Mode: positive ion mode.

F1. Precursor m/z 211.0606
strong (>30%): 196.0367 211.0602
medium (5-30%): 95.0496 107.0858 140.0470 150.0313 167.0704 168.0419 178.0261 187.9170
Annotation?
Fragments with one fitting formula: 107.0858 C8H11+, 95.0496 C6H7O+. Observed at 163 s.

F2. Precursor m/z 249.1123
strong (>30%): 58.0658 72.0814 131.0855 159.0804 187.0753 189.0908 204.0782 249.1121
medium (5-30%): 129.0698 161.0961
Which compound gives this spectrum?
Fragments with one fitting formula: 159.0804 C11H11O+, 131.0855 C10H11+, 129.0698 C10H9+. Observed at 164 s.

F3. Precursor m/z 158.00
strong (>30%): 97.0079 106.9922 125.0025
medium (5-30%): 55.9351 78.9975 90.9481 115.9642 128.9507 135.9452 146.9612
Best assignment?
Likely inorganic or metal-containing ion. (p = 0.80). Observed at 164 s.

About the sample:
Sample origin: Euphorbiaceae
Acquired on: Q-Exactive Plus
Preparation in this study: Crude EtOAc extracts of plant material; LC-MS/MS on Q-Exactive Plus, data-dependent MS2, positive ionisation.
Extract: ethyl acetate
Material: plant crude extract
Setting: New Caledonia
Method: Q-Exactive Plus, ddMS2, positive mode
Dataset: New Caledonian Euphorbiaceae part2
